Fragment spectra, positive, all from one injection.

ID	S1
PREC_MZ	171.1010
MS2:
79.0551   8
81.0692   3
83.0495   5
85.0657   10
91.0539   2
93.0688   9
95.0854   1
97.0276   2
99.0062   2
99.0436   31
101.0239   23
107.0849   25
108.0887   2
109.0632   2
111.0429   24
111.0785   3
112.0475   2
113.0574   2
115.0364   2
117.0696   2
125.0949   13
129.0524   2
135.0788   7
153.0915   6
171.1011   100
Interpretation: Precursor loses 2 H2O to 135.0788, CH2O2 to 125.0949, CH2O2 + H2O to 107.0849. Ion C9H15O3+, likely [M+H]+ of C9H14O3; structure open. This scan alone may not settle the call. Retention time: 231 s.
Candidates for C9H14O3 [M+H]+, with the chance of each: 4-methoxy-2-propyl-2,3-dihydropyran-6-one, CCCC1CC(OC)=CC(=O)O1: 0.10; not listed: 0.90

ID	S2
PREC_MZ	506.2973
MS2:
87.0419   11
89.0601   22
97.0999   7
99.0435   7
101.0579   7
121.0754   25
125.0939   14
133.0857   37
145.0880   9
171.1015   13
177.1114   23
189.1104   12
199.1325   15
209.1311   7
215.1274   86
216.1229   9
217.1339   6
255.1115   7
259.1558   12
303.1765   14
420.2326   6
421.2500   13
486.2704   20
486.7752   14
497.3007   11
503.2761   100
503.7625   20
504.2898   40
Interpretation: Tentative composition C25H40N5O6+. This spectrum alone may not be enough to confirm it. Retention time: 232 s.

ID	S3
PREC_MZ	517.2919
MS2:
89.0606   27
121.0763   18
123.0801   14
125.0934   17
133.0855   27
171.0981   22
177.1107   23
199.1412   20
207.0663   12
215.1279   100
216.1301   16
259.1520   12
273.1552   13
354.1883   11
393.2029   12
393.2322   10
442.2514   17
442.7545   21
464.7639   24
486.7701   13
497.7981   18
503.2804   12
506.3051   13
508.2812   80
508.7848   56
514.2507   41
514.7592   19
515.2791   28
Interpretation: By mass alone: 133.0855 C6H13O3+, 123.0801 C8H11O+, 121.0763 C7H9N2+. Possible markers: 133.0855 (polyethylene glycol unit). No formula scored well. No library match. Retention time: 232 s.

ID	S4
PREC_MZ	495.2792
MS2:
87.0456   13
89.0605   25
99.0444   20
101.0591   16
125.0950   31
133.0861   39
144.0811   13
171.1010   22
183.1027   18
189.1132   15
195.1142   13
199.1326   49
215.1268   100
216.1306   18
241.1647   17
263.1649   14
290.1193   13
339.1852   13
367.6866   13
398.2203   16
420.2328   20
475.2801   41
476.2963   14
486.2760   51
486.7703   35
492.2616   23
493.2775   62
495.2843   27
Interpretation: Tentative composition C23H43O11+. This scan alone may not settle the call. Retention time: 232 s.

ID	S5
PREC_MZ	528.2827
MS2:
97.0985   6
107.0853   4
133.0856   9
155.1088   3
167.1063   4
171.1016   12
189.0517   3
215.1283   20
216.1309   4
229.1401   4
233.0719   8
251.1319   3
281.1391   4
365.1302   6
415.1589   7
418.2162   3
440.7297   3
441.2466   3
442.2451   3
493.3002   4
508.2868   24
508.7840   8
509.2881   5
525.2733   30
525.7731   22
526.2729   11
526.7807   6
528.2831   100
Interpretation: By mass alone: 171.1016 C9H15O3+, 133.0856 C6H13O3+, 107.0853 C8H11+. Possible markers: 133.0856 (polyethylene glycol unit). No formula scored well. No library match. Retention time: 232 s.

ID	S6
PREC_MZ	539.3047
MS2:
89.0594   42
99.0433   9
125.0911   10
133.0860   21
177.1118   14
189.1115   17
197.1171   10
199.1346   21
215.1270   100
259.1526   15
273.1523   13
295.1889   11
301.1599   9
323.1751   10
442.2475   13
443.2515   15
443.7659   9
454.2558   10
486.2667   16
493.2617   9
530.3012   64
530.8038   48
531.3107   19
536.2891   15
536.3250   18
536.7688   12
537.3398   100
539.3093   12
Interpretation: By mass alone: 133.0860 C6H13O3+, 89.0594 C4H9O2+. Possible markers: 133.0860 (polyethylene glycol unit), 89.0594 (polyethylene glycol unit). No formula scored well. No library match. Retention time: 234 s.

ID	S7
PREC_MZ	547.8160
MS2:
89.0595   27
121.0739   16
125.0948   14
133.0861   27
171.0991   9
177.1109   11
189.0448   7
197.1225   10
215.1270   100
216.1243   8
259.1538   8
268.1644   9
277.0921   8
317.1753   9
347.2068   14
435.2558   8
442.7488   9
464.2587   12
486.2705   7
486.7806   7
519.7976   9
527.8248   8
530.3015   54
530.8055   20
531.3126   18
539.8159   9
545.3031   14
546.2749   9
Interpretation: By mass alone: 133.0861 C6H13O3+, 89.0595 C4H9O2+. Possible markers: 133.0861 (polyethylene glycol unit), 89.0595 (polyethylene glycol unit). No formula scored well. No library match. Retention time: 234 s.

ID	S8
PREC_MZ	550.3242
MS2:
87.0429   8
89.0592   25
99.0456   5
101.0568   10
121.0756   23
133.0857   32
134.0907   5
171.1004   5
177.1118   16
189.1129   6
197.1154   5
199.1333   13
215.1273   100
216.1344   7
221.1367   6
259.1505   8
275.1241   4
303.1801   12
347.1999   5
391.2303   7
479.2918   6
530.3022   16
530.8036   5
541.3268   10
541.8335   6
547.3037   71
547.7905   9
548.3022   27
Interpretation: By mass alone: 133.0857 C6H13O3+, 121.0756 C7H9N2+, 89.0592 C4H9O2+. Possible markers: 133.0857 (polyethylene glycol unit), 89.0592 (polyethylene glycol unit). No formula scored well. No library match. Retention time: 235 s.

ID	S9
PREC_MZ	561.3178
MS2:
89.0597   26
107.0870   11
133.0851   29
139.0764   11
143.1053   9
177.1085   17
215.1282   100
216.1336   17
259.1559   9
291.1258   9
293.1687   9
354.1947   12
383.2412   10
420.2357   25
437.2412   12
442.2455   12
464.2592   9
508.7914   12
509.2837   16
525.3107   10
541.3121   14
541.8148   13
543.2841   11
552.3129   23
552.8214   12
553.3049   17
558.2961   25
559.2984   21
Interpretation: By mass alone: 89.0597 C4H9O2+. Possible markers: 89.0597 (polyethylene glycol unit). No formula scored well. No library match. Retention time: 236 s.

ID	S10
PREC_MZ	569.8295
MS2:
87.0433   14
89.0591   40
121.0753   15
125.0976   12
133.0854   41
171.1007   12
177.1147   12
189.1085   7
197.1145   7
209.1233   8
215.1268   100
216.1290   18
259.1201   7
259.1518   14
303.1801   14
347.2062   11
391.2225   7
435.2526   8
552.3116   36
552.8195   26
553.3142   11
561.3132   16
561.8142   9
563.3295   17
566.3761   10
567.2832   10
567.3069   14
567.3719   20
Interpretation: By mass alone: 133.0854 C6H13O3+, 121.0753 C7H9N2+, 89.0591 C4H9O2+, 87.0433 C4H7O2+. Possible markers: 133.0854 (polyethylene glycol unit), 89.0591 (polyethylene glycol unit). No formula scored well. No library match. Retention time: 236 s.

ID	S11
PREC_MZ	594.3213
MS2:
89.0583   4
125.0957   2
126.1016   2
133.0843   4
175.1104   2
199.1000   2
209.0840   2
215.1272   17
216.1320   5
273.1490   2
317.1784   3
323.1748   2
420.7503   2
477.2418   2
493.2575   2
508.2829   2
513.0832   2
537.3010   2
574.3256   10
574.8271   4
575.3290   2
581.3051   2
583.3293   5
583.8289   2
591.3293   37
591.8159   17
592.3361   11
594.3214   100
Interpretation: Tentative composition C24H49N3NaO12+. Another ion of the same compound would help confirm this. Retention time: 236 s.

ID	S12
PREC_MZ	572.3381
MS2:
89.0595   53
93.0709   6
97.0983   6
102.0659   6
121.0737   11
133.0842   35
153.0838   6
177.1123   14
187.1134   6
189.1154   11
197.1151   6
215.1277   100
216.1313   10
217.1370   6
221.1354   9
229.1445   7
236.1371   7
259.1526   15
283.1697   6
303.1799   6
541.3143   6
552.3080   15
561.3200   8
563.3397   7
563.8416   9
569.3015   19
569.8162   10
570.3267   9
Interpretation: [M+H]+ of C24H49N3O12; best candidate, uncertain: [N-]=[N+]=NCCOCCOCCOCCOCCOCCOCCOCCOCCOCCOCCOCCO. This scan alone may not settle the call. Retention time: 237 s.
Candidates for C24H49N3O12 [M+H]+, with the chance of each: [N-]=[N+]=NCCOCCOCCOCCOCCOCCOCCOCCOCCOCCOCCOCCO: 0.68; not listed: 0.32

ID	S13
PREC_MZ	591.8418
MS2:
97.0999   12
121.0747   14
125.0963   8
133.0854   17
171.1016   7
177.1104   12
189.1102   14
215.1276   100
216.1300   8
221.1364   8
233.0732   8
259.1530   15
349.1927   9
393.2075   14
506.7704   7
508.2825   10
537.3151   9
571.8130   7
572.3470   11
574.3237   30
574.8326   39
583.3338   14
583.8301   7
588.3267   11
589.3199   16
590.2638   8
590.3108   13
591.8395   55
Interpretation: By mass alone: 171.1016 C9H15O3+, 133.0854 C6H13O3+, 125.0963 C8H13O+. Possible markers: 133.0854 (polyethylene glycol unit). No formula scored well. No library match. Retention time: 237 s.

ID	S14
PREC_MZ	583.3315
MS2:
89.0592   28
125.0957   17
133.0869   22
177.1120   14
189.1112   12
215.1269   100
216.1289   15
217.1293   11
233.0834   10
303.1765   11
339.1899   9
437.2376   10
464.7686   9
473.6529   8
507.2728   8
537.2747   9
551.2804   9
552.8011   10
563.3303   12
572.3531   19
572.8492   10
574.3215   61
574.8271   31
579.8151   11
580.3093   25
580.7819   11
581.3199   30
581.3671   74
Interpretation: By mass alone: 125.0957 C8H13O+, 89.0592 C4H9O2+. Possible markers: 89.0592 (polyethylene glycol unit). No formula scored well. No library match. Retention time: 237 s.

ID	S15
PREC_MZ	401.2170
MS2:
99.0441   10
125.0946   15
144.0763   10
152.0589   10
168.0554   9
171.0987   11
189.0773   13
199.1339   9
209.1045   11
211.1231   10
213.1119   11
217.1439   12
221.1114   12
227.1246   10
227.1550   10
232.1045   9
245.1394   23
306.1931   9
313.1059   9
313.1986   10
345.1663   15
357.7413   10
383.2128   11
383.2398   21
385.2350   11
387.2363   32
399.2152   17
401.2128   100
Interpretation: By mass alone: 144.0763 C5H10N3O2+, 99.0441 C5H7O2+. No formula scored well. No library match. Retention time: 237 s.

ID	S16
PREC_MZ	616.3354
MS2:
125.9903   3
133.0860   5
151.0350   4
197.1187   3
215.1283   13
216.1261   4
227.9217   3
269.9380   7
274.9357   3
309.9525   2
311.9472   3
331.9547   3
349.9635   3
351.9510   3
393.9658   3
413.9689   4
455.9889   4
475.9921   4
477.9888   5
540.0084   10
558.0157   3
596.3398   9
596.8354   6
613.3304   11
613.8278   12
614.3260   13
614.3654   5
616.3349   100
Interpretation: By mass alone: 133.0860 C6H13O3+. Possible markers: 133.0860 (polyethylene glycol unit). No formula scored well. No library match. Retention time: 238 s.

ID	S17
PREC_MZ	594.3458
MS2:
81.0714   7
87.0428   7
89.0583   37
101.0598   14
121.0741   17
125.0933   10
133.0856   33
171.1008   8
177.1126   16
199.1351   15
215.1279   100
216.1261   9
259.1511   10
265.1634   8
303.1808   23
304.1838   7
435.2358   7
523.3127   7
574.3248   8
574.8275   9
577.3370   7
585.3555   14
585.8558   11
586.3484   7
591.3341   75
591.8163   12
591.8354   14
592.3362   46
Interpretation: By mass alone: 133.0856 C6H13O3+, 101.0598 C5H9O2+. Possible markers: 133.0856 (polyethylene glycol unit). No formula scored well. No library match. Retention time: 238 s.

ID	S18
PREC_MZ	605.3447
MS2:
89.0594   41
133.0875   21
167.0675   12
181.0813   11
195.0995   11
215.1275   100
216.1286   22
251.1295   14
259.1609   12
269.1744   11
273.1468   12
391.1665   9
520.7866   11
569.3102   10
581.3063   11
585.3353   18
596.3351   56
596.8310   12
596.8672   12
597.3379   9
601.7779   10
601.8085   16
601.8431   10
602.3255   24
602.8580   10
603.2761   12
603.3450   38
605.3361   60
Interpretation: Precursor loses HF to 585.3353. By mass alone: 89.0594 C4H9O2+. Possible markers: 89.0594 (polyethylene glycol unit). No formula scored well. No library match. Retention time: 239 s.

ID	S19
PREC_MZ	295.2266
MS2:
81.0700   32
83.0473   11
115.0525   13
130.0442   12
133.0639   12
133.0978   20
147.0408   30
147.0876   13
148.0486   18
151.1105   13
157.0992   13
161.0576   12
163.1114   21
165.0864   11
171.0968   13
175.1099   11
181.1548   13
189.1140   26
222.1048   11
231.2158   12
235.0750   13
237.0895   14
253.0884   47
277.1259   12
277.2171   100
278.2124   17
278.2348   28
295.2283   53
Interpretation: By mass alone: 163.1114 C11H15O+, 81.0700 C6H9+. No formula scored well. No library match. Retention time: 240 s.
